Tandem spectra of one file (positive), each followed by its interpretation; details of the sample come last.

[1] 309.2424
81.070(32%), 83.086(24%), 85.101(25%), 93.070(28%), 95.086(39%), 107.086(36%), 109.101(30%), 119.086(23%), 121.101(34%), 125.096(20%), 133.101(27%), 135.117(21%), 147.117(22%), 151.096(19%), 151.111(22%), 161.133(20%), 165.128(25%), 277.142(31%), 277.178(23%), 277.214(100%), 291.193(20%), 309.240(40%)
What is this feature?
The ion is C19H33O3+. RT = 10.2 min.
Annotated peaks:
  m/z 309.240 precursor
  m/z 165.128 C11H17O+
  m/z 161.133 C12H17+
  m/z 147.117 C11H15+
  m/z 135.117 C10H15+
  m/z 133.101 C10H13+
  m/z 125.096 C8H13O+
  m/z 121.101 C9H13+
  m/z 119.086 C9H11+
  m/z 109.101 C8H13+
  m/z 107.086 C8H11+
  m/z 95.086 C7H11+
  m/z 93.070 C7H9+
  m/z 85.101 C6H13+
  m/z 83.086 C6H11+
  m/z 81.070 C6H9+

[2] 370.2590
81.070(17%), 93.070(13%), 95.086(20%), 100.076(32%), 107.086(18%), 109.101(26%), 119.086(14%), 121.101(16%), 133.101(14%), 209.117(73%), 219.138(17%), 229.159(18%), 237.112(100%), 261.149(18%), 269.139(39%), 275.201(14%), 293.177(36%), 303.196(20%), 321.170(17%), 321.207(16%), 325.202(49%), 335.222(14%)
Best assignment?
Best ion formula, uncertain: C20H36NO5+. This scan alone may not settle the call. RT = 10.2 min.
Annotated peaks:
  m/z 335.222 C20H31O4+ (loss of H2O + NH3)
  m/z 325.202 C18H29O5+ (loss of C2H7N)
  m/z 321.207 C19H29O4+ (loss of CH7NO)
  m/z 303.196 C19H27O3+ (loss of CH9NO2)
  m/z 275.201 C18H27O2+ (loss of C2H9NO3)
  m/z 269.139 C14H21O5+
  m/z 209.117 C12H17O3+
  m/z 133.101 C10H13+
  m/z 121.101 C9H13+
  m/z 119.086 C9H11+
  m/z 109.101 C8H13+
  m/z 107.086 C8H11+
  m/z 95.086 C7H11+
  m/z 93.070 C7H9+
  m/z 81.070 C6H9+

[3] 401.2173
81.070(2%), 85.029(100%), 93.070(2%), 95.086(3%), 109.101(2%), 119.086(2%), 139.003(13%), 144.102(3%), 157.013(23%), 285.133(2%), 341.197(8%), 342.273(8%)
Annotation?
Best ion formula, uncertain: C20H33O8+. RT = 10.2 min.
Annotated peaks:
  m/z 341.197 C18H29O6+ (loss of C2H4O2)
  m/z 157.013 C6H5O5+
  m/z 85.029 C4H5O2+

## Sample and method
Source given for the study: environmental samples
Instrument: Q Exactive
Study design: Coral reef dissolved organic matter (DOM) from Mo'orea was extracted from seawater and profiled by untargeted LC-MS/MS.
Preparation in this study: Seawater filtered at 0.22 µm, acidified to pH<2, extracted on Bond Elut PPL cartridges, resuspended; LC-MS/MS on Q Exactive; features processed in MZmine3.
Material: seawater DOM (PPL extract)
Method: Q Exactive LC-MS/MS, PPL extract
Setting: coral reef, Mo'orea
Study: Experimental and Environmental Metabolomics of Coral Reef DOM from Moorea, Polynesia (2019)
